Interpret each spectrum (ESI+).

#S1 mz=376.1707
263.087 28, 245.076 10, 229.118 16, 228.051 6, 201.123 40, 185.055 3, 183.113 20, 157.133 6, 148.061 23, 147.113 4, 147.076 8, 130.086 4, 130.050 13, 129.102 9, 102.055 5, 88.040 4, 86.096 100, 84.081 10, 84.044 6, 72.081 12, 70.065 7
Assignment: [M+H]+ of C15H25N3O8; a weak lead is Ile-Asp-Glu, CCC(C)C(N)C(=O)NC(CC(=O)O)C(=O)NC(CCC(=O)O)C(=O)O or something close to it. Likely class: Polypeptides. RT = 2.1 min.
Peak assignments: 70.065 = C4H8N+ | 72.081 = C4H10N+ | 84.044 = C4H6NO+ | 84.081 = C5H10N+ | 86.096 = C5H12N+ | 88.040 = C3H6NO2+ | 102.055 = C4H8NO2+ | 129.102 = C6H13N2O+ | 130.050 = C5H8NO3+ | 147.076 = C5H11N2O3+ | 147.113 = C6H15N2O2+ | 148.061 = C5H10NO4+ | 157.133 = C8H17N2O+ | 183.113 = C9H15N2O2+ loss of C6H11NO6 | 201.123 = C9H17N2O3+ loss of C6H9NO5 | 228.051 = C9H10NO6+ loss of C6H16N2O2 | 229.118 = C10H17N2O4+ loss of C5H9NO4 | 245.076 = C9H13N2O6+ loss of C6H13NO2 | 263.087 = C9H15N2O7+ loss of C6H11NO
Structure candidates for C15H25N3O8 [M+H]+, most likely first: Ile-Asp-Glu, CCC(C)C(N)C(=O)NC(CC(=O)O)C(=O)NC(CCC(=O)O)C(=O)O, p=0.38 | Leu-Asp-Glu, CC(C)CC(N)C(=O)NC(CC(=O)O)C(=O)NC(CCC(=O)O)C(=O)O, p=0.05 | none of these, p=0.57

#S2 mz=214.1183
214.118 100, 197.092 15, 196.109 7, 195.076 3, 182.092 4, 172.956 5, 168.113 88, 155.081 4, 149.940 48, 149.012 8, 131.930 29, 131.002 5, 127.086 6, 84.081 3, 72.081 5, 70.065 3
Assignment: Mass differences fit NH3 to 197.092, CH2O2 to 168.113. Low-mass fragments fit 168.113 C8H14N3O+, 127.086 C6H11N2O+, 72.081 C4H10N+. No confident formula. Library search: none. RT = 2.1 min

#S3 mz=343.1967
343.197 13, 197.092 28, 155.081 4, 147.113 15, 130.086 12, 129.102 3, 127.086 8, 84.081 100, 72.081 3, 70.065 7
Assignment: Best ion formula, uncertain: C15H27N4O5+. This ion alone may not settle the call. RT = 2.1 min.
Peak assignments: 70.065 = C4H8N+ | 84.081 = C5H10N+ | 127.086 = C6H11N2O+ | 130.086 = C6H12NO2+ | 147.113 = C6H15N2O2+ loss of C9H12N2O3 | 155.081 = C7H11N2O2+ loss of C8H16N2O3 | 197.092 = C9H13N2O3+ loss of C6H14N2O2 | 343.197 = precursor

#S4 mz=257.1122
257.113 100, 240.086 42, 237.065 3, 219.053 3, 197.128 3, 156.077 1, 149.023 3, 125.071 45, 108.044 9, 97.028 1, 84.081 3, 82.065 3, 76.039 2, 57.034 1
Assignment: [M+H]+ of C11H16N2O5; best candidate, uncertain: 1-(beta-Ribofuranosyl)-1,4-dihydronicotinamide, NC(=O)C1=CN(C2OC(CO)C(O)C2O)C=CC1. RT = 1.9 min.
Peak assignments: 82.065 = C5H8N+ loss of C6H9NO5 | 84.081 = C5H10N+ loss of C6H7NO5 | 108.044 = C6H6NO+ loss of C5H11NO4 | 125.071 = C6H9N2O+ loss of C5H8O4 | 149.023 = C8H5O3+ loss of C3H12N2O2 | 240.086 = C11H14NO5+ loss of NH3 | 257.113 = precursor
Structure candidates for C11H16N2O5 [M+H]+, most likely first: 1-(beta-Ribofuranosyl)-1,4-dihydronicotinamide, NC(=O)C1=CN(C2OC(CO)C(O)C2O)C=CC1, p=0.57 | NC(=O)C1=CN(C2(O)COC(CO)C2O)C=CC1, p=0.03 | none of these, p=0.40

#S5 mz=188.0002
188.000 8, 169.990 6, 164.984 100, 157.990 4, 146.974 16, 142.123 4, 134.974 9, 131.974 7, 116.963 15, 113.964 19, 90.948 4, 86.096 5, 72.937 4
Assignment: Reads as inorganic or metal-containing ion. RT = 2.1 min

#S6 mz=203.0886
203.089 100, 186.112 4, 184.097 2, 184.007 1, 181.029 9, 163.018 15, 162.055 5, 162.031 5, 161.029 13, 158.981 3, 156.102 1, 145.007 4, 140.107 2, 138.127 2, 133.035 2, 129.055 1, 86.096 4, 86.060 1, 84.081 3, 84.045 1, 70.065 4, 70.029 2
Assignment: Low-mass fragments fit 129.055 C6H9O3+, 86.060 C4H8NO+, 84.081 C5H10N+, 84.045 C4H6NO+, 70.065 C4H8N+, 70.029 C3H4NO+. No confident formula. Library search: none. RT = 2.1 min

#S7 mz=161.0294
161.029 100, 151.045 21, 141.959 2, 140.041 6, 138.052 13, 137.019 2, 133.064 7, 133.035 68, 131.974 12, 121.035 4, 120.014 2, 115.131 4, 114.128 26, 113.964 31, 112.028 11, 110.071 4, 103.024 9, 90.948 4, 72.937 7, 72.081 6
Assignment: Mass differences fit CO to 133.035. No confident formula. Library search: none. RT = 2.1 min

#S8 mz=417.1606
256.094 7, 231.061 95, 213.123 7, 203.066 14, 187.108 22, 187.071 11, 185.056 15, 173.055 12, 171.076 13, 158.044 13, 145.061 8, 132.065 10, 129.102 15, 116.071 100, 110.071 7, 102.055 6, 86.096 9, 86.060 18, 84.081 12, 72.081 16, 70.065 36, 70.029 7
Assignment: Best ion formula, uncertain: C17H29N4O4S2+. This ion alone may not settle the call. RT = 2.1 min.
Peak assignments: 70.029 = C3H4NO+ | 70.065 = C4H8N+ | 72.081 = C4H10N+ | 84.081 = C5H10N+ | 86.060 = C4H8NO+ | 86.096 = C5H12N+ | 102.055 = C4H8NO2+ | 110.071 = C5H8N3+ | 116.071 = C5H10NO2+ | 129.102 = C6H13N2O+ | 132.065 = C5H10NO3+ | 145.061 = C5H9N2O3+ | 158.044 = C6H8NO4+ | 171.076 = C7H11N2O3+ | 173.055 = C6H9N2O4+ | 185.056 = C7H9N2O4+ | 187.071 = C7H11N2O4+ | 187.108 = C8H15N2O3+ | 203.066 = C8H15N2S2+ | 213.123 = C10H17N2O3+ | 231.061 = C9H15N2OS2+ loss of C8H14N2O3 | 256.094 = C11H18N3S2+ loss of C6H11NO4

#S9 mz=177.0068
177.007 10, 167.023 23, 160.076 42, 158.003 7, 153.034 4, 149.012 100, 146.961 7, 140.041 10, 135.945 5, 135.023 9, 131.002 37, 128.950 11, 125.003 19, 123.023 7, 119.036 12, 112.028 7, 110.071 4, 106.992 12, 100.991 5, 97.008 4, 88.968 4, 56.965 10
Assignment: Probably not a sample metabolite as such: calcium adduct ion, CaC5H8NO2Na+. RT = 2.0 min

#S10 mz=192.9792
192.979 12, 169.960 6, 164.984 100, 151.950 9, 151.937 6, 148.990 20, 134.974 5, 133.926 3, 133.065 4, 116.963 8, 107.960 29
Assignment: Reads as inorganic or metal-containing ion. RT = 2.0 min

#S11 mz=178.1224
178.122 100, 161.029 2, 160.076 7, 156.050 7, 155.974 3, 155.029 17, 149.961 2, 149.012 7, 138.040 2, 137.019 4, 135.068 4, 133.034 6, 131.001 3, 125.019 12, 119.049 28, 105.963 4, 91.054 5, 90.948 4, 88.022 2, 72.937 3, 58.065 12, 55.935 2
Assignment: Best ion formula, uncertain: C11H16NO+. RT = 2.1 min

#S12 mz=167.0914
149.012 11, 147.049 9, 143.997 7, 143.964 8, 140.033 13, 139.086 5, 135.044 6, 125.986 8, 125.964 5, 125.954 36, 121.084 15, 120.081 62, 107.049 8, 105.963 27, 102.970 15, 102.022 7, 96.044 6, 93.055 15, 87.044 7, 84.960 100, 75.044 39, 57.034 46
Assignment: Low-mass fragments fit 96.044 C5H6NO+, 93.055 C3H9O3+, 75.044 C3H7O2+. No confident formula. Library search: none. RT = 2.1 min

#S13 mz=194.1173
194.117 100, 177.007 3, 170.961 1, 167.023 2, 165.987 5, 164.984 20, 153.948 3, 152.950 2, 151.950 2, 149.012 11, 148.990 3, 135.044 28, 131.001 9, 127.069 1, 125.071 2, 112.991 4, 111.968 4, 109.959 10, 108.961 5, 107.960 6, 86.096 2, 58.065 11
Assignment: Best ion formula, uncertain: C11H16NO2+. RT = 2.0 min

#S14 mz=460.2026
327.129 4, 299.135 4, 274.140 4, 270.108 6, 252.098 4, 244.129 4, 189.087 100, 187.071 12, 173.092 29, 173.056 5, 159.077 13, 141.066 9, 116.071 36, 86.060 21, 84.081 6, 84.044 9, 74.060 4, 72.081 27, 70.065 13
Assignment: Low-mass fragments fit 173.092 C7H13N2O3+, 159.077 C6H11N2O3+, 141.066 C6H9N2O2+, 116.071 C5H10NO2+, 86.060 C4H8NO+, 84.081 C5H10N+, 84.044 C4H6NO+, 72.081 C4H10N+, 70.065 C4H8N+. No confident formula. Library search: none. RT = 2.1 min

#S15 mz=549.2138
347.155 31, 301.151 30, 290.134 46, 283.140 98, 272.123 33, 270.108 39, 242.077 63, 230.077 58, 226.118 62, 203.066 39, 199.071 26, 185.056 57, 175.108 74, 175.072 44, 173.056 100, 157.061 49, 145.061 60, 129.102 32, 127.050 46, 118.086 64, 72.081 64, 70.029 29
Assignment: Low-mass fragments fit 173.056 C6H9N2O4+, 157.061 C6H9N2O3+, 145.061 C5H9N2O3+, 129.102 C6H13N2O+, 127.050 C5H7N2O2+, 118.086 C5H12NO2+, 72.081 C4H10N+, 70.029 C3H4NO+. No confident formula. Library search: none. RT = 2.1 min

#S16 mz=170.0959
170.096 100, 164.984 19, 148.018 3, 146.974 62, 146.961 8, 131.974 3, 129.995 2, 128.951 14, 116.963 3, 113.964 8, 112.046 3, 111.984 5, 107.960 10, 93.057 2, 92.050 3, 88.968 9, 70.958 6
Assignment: Reads as inorganic or metal-containing ion. RT = 1.9 min

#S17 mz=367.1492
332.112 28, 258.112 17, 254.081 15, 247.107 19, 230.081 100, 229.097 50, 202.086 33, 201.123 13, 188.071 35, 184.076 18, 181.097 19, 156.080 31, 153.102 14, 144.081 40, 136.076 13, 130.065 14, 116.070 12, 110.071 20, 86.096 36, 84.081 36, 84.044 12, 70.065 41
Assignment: [M+H]+ of C17H22N2O7; a weak lead is 1-beta-D-Glucopyranosyl-L-tryptophan, NC(Cc1cn(C2OC(CO)C(O)C(O)C2O)c2ccccc12)C(=O)O or something close to it. RT = 2.1 min.
Peak assignments: 70.065 = C4H8N+ | 84.044 = C4H6NO+ | 84.081 = C5H10N+ | 86.096 = C5H12N+ | 116.070 = C5H10NO2+ | 130.065 = C9H8N+ | 136.076 = C8H10NO+ | 144.081 = C10H10N+ | 153.102 = C8H13N2O+ | 156.080 = C11H10N+ | 181.097 = C9H13N2O2+ loss of C8H10O5 | 184.076 = C12H10NO+ loss of C5H13NO6 | 188.071 = C11H10NO2+ loss of C6H13NO5 | 201.123 = C9H17N2O3+ loss of C8H6O4 | 202.086 = C12H12NO2+ loss of C5H11NO5 | 229.097 = C13H13N2O2+ loss of C4H10O5 | 230.081 = C13H12NO3+ loss of C4H11NO4 | 247.107 = C13H15N2O3+ loss of C4H8O4 | 254.081 = C15H12NO3+ loss of C2H11NO4 | 258.112 = C15H16NO3+ loss of C2H7NO4 | 332.112 = C17H18NO6+ loss of H2O + NH3
Structure candidates for C17H22N2O7 [M+H]+, most likely first: Tryptophan 2-C-mannoside, NC(Cc1c(C2OC(CO)C(O)C(O)C2O)[nH]c2ccccc12)C(=O)O, p=0.30 | 1-beta-D-Glucopyranosyl-L-tryptophan, NC(Cc1cn(C2OC(CO)C(O)C(O)C2O)c2ccccc12)C(=O)O, p=0.12 | O=C(O)C1Cc2c([nH]c3ccccc23)C(C(O)C(O)C(O)C(O)CO)N1, p=0.07 | NC(Cc1c[nH]c2ccccc12)C(=O)OC1C(O)OC(CO)C(O)C1O, p=0.03 | none of these, p=0.48

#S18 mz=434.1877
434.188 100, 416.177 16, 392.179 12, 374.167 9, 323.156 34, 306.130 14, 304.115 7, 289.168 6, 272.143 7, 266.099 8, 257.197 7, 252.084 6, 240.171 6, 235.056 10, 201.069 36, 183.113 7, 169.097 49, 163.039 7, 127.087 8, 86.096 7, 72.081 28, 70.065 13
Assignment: Ion C17H32N5O4S2+, likely [M+H]+ of C17H31N5O4S2; structure open. RT = 2.0 min.
Peak assignments: 70.065 = C4H8N+ | 72.081 = C4H10N+ | 86.096 = C5H12N+ | 127.087 = C6H11N2O+ | 163.039 = C9H7O3+ | 169.097 = C8H13N2O2+ | 183.113 = C9H15N2O2+ | 240.171 = C12H22N3O2+ loss of C5H10N2O2S2 | 257.197 = C12H25N4O2+ loss of C5H7NO2S2 | 266.099 = C9H20N3O2S2+ loss of C8H12N2O2 | 272.143 = C12H22N3O2S+ loss of C5H10N2O2S | 289.168 = C12H25N4O2S+ loss of C5H7NO2S | 304.115 = C12H22N3O2S2+ loss of C5H10N2O2 | 306.130 = C12H24N3O2S2+ loss of C5H8N2O2 | 323.156 = C12H27N4O2S2+ loss of C5H5NO2 | 374.167 = C15H28N5O2S2+ loss of C2H4O2 | 392.179 = C15H30N5O3S2+ loss of C2H2O | 416.177 = C17H30N5O3S2+ loss of H2O | 434.188 = precursor

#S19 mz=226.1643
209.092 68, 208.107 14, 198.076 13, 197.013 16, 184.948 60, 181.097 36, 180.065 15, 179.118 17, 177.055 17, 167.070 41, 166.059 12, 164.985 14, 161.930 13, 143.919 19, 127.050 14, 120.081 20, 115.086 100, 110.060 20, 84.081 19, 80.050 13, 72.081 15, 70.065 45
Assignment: Low-mass fragments fit 115.086 C5H11N2O+, 84.081 C5H10N+, 80.050 C5H6N+, 72.081 C4H10N+, 70.065 C4H8N+. No confident formula. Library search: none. RT = 2.0 min

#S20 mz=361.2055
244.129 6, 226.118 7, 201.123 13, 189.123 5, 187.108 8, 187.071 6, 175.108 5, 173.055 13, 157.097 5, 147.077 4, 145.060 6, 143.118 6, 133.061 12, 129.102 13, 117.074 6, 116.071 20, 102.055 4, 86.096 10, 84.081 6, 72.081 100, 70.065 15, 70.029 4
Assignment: Ion C15H29N4O6+, likely [M+H]+ of C15H28N4O6; structure open. This scan alone may not settle the call. RT = 1.9 min.
Peak assignments: 70.029 = C3H4NO+ | 70.065 = C4H8N+ | 72.081 = C4H10N+ | 84.081 = C5H10N+ | 86.096 = C5H12N+ | 102.055 = C4H8NO2+ | 116.071 = C5H10NO2+ | 129.102 = C6H13N2O+ | 133.061 = C4H9N2O3+ | 143.118 = C7H15N2O+ | 145.060 = C5H9N2O3+ | 147.077 = C5H11N2O3+ | 157.097 = C7H13N2O2+ | 173.055 = C6H9N2O4+ loss of C9H20N2O2 | 175.108 = C7H15N2O3+ loss of C8H14N2O3 | 187.071 = C7H11N2O4+ loss of C8H18N2O2 | 187.108 = C8H15N2O3+ loss of C7H14N2O3 | 189.123 = C8H17N2O3+ loss of C7H12N2O3 | 201.123 = C9H17N2O3+ loss of C6H12N2O3 | 226.118 = C10H16N3O3+ loss of C5H13NO3 | 244.129 = C10H18N3O4+ loss of C5H11NO2
Structure candidates for C15H28N4O6 [M+H]+, most likely first: CC(NC(=O)C(C)NC(=O)C(N)C(C)C)C(=O)NC(C(=O)O)C(C)O, p=0.04 | CC(N)C(=O)NC(C(=O)NC(C)C(=O)NC(C(=O)O)C(C)O)C(C)C, p=0.03 | CC(C)CC(N)C(=O)NCC(=O)NC(C)C(=O)NC(C(=O)O)C(C)O (in silico), p=0.03 | none of these, p=0.90

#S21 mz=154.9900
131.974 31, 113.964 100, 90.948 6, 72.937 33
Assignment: Reads as inorganic or metal-containing ion. RT = 2.1 min

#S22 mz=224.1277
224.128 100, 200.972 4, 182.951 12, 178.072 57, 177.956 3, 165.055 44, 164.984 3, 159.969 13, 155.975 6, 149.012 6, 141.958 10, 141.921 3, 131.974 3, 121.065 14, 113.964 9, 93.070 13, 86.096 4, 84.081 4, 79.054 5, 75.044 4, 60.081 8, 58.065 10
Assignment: Best ion formula, uncertain: C12H18NO3+. This scan alone may not settle the call. RT = 2.1 min

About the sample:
Species: Ursus arctos
MS platform: Q Exactive
Extract: 50% methanol
Method: LC-MS/MS, Q Exactive, DDA
Material: feces
Title: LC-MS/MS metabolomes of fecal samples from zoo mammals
